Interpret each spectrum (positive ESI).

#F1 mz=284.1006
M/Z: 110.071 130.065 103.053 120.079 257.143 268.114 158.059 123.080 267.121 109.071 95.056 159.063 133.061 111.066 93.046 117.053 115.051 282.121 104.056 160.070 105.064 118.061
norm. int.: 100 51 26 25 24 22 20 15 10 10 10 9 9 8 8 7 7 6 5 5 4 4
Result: By mass alone: 117.053 C5H9O3+. Retention time: 4.5 min.

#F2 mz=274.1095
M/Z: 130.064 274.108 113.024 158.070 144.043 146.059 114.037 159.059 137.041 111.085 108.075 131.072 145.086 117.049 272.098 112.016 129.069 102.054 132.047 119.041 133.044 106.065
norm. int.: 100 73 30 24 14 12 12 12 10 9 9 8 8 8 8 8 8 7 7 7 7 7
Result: By mass alone: 113.024 C5H5O3+, 102.054 C4H8NO2+. Retention time: 3.4 min.

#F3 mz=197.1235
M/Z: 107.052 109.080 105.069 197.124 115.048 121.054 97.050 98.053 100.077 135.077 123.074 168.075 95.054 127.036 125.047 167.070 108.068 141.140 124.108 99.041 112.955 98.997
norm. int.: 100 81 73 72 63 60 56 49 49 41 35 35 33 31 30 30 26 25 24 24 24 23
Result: Not annotated. Retention time: 1.5 min.

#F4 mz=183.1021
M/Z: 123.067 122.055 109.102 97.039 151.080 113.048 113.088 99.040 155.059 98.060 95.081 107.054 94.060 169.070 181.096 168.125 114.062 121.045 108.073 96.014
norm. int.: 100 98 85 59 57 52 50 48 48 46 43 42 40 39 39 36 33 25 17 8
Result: Mass differences fit C2H2O3 to 109.102. By mass alone: 109.102 C8H13+. Retention time: 2.3 min.

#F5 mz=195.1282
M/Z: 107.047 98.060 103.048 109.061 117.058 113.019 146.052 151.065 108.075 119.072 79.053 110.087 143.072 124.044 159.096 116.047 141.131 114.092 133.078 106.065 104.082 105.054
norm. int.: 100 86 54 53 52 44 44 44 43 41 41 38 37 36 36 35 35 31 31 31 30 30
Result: By mass alone: 104.082 C3H10N3O+. Retention time: 4.1 min.

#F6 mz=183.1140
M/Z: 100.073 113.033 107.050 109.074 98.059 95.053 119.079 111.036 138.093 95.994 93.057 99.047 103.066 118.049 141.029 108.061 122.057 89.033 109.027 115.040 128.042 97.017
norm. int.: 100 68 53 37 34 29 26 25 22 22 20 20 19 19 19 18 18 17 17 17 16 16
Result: Mass differences fit CH3NO to 138.093. Retention time: 3.9 min.

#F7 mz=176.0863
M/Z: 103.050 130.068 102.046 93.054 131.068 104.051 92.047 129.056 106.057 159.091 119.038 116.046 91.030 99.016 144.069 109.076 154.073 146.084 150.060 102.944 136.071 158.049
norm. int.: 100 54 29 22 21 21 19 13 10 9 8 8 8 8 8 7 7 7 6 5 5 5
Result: By mass alone: 93.054 C3H9O3+. Retention time: 3.6 min.

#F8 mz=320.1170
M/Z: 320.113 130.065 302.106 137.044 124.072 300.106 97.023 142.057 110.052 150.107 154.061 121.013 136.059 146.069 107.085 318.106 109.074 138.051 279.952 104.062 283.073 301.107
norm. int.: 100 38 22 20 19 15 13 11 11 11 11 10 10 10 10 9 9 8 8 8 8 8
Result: Mass differences fit H2O to 302.106. Retention time: 2.7 min.

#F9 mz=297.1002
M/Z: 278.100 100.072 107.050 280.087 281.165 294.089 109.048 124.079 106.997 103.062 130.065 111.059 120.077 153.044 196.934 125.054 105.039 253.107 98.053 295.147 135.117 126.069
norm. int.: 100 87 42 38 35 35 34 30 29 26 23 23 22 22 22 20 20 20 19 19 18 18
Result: Mass differences fit CO2 to 253.107. By mass alone: 135.117 C10H15+. Retention time: 4.0 min.

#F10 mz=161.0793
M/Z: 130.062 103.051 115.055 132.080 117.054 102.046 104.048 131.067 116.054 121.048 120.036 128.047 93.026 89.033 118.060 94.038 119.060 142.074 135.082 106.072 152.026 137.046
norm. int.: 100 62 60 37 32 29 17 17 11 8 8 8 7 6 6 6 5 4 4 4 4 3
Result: Tentative composition C10H10NO+. What was isolated is the M+1 isotope of that ion. Retention time: 3.1 min.

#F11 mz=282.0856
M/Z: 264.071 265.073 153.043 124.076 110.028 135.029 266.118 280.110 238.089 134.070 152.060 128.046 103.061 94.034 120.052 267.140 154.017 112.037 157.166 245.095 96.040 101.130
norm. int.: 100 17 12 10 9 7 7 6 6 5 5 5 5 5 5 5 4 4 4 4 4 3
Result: Mass differences fit C5H7NO3 to 153.043. Candidate ion formulas, none certain: C13H11F3N3O+ 0.20. Retention time: 2.7 min.

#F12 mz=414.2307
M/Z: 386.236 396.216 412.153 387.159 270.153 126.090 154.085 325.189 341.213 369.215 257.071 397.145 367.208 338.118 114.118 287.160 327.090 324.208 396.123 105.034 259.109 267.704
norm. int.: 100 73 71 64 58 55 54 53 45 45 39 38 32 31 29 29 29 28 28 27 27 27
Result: Mass differences fit H2O to 396.216, CO to 386.236. Retention time: 4.7 min.

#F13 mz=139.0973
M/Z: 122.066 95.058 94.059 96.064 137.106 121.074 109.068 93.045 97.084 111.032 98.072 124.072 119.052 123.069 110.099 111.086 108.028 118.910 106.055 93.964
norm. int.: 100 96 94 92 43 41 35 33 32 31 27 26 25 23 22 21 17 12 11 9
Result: Tentative composition C6H11N4+. Some main peaks are unassigned, so the spectrum may be mixed. Retention time: 2.0 min.

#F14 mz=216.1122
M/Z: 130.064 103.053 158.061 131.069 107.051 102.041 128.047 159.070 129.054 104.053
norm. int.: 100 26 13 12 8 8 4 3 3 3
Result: Candidate ion formulas, none certain: C12H14N3O+ 0.39. Retention time: 4.4 min.

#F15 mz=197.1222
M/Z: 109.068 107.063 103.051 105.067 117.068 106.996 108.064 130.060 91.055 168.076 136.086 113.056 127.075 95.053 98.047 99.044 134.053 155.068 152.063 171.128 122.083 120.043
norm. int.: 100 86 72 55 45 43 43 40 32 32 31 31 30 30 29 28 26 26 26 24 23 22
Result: Mass differences fit C2H7N to 152.063. Retention time: 4.2 min.

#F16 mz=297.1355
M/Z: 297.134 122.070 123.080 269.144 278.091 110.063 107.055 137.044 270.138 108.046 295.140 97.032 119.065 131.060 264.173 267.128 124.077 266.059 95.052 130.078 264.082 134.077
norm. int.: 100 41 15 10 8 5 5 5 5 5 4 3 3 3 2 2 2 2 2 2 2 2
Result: By mass alone: 124.077 C7H10NO+. Candidate ion formulas, none certain: C16H17N4O2+ 0.15. Retention time: 2.1 min.

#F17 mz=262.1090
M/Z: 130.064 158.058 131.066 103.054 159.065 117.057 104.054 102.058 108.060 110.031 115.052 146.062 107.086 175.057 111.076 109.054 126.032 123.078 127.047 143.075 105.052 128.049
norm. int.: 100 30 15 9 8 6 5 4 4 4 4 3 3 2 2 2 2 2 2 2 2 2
label: [C9H8N+] [C10H8NO+] - [C8H7+] [C7H11O4+] - - - - - - - - - - - - - - - - -
Result: Tentative composition C14H16NO4+. Retention time: 2.8 min.

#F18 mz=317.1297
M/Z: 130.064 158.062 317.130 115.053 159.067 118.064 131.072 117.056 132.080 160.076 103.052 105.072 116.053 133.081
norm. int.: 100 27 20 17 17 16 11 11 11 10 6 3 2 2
label: [C9H8N+] - [C20H17N2O2+ precursor] [C9H7+] - [C8H8N+] - - [C9H10N+] [C10H10NO+] [C8H7+] - - -
Result: Tentative composition C20H17N2O2+. Retention time: 3.9 min.

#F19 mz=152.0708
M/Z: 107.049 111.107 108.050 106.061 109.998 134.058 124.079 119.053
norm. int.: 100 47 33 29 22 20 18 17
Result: Ion formula C8H10NO2+; adduct and structure open. Some main peaks are unassigned, so the spectrum may be mixed. Retention time: 3.9 min.

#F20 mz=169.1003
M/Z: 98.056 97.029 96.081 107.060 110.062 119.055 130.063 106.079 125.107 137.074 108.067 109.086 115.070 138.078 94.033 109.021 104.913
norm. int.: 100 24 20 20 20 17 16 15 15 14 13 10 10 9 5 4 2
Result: Mass differences fit CH4O to 137.074. Retention time: 3.6 min.

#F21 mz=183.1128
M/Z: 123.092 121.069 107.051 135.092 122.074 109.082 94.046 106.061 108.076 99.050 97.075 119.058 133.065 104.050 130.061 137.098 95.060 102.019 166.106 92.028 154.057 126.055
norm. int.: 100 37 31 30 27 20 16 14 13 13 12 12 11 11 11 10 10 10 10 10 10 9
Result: Mass differences fit C2H4O2 to 123.092. By mass alone: 123.092 C7H11N2+. Retention time: 4.5 min.

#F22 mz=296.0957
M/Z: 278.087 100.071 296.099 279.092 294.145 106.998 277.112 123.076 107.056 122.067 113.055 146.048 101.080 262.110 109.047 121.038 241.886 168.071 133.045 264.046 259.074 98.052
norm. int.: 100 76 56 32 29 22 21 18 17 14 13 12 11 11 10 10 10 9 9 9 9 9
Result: By mass alone: 109.047 C3H9O4+, 101.080 C3H9N4+. Retention time: 3.9 min.

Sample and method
Species: Bacteria (unidentified marine isolate)
Instrument: micrOTOF-Q II
Run details: material: bacterial culture extract; insecticidal activity class: C; extract: ethyl acetate; method: C18 reverse phase, ESI positive, micrOTOF-Q II; medium: A1 liquid medium
Data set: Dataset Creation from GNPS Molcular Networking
Keywords: Marine, Bacteria
